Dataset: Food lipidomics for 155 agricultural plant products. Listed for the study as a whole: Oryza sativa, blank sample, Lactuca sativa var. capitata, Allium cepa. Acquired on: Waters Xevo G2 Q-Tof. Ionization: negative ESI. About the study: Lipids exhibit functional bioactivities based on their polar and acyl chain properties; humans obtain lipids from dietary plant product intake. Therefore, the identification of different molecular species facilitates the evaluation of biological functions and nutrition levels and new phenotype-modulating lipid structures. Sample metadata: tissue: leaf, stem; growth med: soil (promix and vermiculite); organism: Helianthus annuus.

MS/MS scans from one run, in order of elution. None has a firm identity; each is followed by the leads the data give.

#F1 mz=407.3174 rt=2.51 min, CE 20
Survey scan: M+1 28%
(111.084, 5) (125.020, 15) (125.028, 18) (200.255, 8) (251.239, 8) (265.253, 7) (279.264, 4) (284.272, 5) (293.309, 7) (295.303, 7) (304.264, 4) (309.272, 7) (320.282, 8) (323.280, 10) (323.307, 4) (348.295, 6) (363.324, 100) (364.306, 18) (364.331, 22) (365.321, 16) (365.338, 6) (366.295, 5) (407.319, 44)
Best ion formula, uncertain: C25H43O4-. This scan alone may not settle the call. (p = 0.74).
Peaks: 251.239 C17H31O-; 265.253 C18H33O-; 363.324 C24H43O2- loss of CO2; 407.319 precursor

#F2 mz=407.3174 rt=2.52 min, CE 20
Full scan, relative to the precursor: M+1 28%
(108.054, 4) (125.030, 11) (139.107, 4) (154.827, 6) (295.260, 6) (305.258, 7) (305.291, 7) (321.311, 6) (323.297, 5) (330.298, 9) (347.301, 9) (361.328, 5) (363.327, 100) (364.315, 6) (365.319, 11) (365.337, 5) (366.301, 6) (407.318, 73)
Best ion formula, uncertain: C25H43O4-. This scan alone may not settle the call. (p = 0.74).
Peaks: 323.297 C21H39O2- loss of C4H4O2; 363.327 C24H43O2- loss of CO2; 407.318 precursor

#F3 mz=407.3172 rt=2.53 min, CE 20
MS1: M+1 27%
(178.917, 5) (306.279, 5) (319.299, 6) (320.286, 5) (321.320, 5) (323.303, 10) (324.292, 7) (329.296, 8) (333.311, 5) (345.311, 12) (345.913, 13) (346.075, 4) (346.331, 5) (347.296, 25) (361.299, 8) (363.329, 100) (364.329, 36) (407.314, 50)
Best ion formula, uncertain: C25H43O4-. (p = 0.76).
Peaks: 319.299 C22H39O- loss of C3H4O3; 347.296 C23H39O2- loss of C2H4O2; 363.329 C24H43O2- loss of CO2; 407.314 precursor

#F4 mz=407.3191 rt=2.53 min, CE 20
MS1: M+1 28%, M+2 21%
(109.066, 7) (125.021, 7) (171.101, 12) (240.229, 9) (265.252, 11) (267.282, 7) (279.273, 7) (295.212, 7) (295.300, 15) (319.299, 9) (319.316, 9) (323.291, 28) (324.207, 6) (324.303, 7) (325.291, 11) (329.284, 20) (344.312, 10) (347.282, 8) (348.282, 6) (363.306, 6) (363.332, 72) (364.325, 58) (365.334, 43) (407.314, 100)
Best ion formula, uncertain: C25H43O4-. This scan alone may not settle the call.

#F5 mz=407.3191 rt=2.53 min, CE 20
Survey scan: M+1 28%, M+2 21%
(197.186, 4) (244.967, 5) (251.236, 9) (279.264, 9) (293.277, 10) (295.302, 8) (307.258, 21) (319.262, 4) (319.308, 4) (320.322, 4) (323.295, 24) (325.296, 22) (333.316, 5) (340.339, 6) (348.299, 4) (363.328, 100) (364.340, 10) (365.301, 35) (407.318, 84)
Best ion formula, uncertain: C25H43O4-. This scan alone may not settle the call. (p = 0.74).
Peaks: 251.236 C17H31O-; 295.302 C20H39O-; 319.262 C21H35O2- loss of C4H8O2; 323.295 C21H39O2- loss of C4H4O2; 333.316 C23H41O- loss of C2H2O3; 363.328 C24H43O2- loss of CO2; 407.318 precursor

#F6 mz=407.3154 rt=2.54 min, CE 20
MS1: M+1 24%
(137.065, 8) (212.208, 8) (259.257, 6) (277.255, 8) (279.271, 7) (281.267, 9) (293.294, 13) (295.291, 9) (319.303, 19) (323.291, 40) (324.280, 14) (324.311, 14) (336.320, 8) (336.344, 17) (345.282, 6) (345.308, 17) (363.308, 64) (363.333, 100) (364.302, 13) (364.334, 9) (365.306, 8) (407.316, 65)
Best ion formula, uncertain: C25H43O4-. This scan alone may not settle the call. Some main peaks are unassigned, so the spectrum may be mixed.

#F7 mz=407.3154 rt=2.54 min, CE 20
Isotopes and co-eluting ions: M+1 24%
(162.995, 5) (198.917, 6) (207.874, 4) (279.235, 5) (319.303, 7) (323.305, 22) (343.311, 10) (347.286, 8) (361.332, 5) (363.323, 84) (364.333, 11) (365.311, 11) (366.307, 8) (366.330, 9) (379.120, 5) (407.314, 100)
Best ion formula, uncertain: C25H43O4-. This scan alone may not settle the call. (p = 0.74).
Peaks: 279.235 C18H31O2-; 363.323 C24H43O2- loss of CO2; 407.314 precursor

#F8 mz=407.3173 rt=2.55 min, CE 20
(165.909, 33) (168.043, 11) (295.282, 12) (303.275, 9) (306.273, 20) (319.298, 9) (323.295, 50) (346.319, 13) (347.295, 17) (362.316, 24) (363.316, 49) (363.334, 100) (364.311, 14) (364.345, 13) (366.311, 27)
Best ion formula, uncertain: C25H43O4-. This scan alone may not settle the call. Some main peaks are unassigned, so the spectrum may be mixed.

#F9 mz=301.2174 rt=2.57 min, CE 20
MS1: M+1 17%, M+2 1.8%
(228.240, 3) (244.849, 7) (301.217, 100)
Best ion formula, uncertain: C18H30NaO2-. Another ion of the same compound would help confirm this.

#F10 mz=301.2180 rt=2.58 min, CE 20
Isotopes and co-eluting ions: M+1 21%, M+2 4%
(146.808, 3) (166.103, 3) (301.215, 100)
Best ion formula, uncertain: C18H30NaO2-. Another ion of the same compound would help confirm this.

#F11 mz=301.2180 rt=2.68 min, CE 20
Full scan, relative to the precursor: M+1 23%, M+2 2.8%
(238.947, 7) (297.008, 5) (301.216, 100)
Best ion formula, uncertain: C18H30NaO2-. Another ion of the same compound would help confirm this.

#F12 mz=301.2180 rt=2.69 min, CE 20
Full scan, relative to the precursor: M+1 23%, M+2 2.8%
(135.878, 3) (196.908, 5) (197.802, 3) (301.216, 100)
Best ion formula, uncertain: C20H29O2-.

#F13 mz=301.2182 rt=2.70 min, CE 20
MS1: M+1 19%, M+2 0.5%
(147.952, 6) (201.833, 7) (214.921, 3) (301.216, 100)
Best ion formula, uncertain: C20H29O2-.

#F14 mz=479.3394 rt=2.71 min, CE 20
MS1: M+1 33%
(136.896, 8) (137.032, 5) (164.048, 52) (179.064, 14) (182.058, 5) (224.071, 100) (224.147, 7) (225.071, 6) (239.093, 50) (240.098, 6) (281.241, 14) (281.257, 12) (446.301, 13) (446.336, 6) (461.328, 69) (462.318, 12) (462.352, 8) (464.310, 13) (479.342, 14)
Ion C28H47O6-, likely [M-H]- of C28H48O6; structure open. This scan alone may not settle the call. (p = 0.89).
Possible structures for C28H48O6 [M-H]- (probability): CCCCCCCCCCCCCCCC(O)CC(=O)OCCCc1cc(O)c(O)c(OC)c1 (0.36); CCCCCCC(C)CCCCCCCC(O)CC(=O)OCCCc1cc(O)c(O)c(OC)c1 (in silico) (0.04); other (0.60)
Peaks: 239.093 C12H15O5-; 461.328 C28H45O5- loss of H2O; 479.342 precursor

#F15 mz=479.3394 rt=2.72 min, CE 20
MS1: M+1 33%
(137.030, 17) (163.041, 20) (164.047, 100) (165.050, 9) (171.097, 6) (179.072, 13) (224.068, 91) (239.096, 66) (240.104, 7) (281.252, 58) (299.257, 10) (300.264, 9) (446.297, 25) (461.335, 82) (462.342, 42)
Best ion formula, uncertain: C28H47O6-. This scan alone may not settle the call.

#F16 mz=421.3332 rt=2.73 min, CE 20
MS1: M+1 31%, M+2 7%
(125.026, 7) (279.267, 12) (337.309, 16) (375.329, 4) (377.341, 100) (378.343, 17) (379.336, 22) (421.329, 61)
Best ion formula, uncertain: C26H45O4-. (p = 0.54).
Peaks: 279.267 C19H35O-; 337.309 C22H41O2- loss of C4H4O2; 375.329 C25H43O2- loss of CH2O2; 377.341 C25H45O2- loss of CO2; 421.329 precursor

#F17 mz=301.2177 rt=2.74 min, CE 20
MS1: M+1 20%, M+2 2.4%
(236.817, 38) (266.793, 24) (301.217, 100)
Best ion formula, uncertain: C18H30NaO2-. Another ion of the same compound would help confirm this.

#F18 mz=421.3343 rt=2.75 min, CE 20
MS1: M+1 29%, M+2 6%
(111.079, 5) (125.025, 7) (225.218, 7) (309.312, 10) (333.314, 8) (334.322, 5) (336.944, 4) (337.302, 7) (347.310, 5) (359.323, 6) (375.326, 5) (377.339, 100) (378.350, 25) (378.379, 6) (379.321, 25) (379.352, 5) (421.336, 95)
Best ion formula, uncertain: C26H45O4-. (p = 0.77).
Peaks: 125.025 C6H5O3-; 333.314 C23H41O- loss of C3H4O3; 375.326 C25H43O2- loss of CH2O2; 377.339 C25H45O2- loss of CO2; 379.321 C24H43O3- loss of C2H2O; 421.336 precursor

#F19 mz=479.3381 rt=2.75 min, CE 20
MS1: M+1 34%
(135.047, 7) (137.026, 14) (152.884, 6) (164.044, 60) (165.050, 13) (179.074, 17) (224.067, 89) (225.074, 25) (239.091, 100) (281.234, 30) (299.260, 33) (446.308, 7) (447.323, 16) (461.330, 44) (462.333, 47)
Ion C28H47O6-, likely [M-H]- of C28H48O6; structure open. This scan alone may not settle the call. (p = 0.89).
Possible structures for C28H48O6 [M-H]- (probability): CCCCCCCCCCCCCCCC(O)CC(=O)OCCCc1cc(O)c(O)c(OC)c1 (0.36); CCCCCCC(C)CCCCCCCC(O)CC(=O)OCCCc1cc(O)c(O)c(OC)c1 (in silico) (0.04); other (0.60)
Peaks: 239.091 C12H15O5-; 299.260 C18H35O3-; 461.330 C28H45O5- loss of H2O
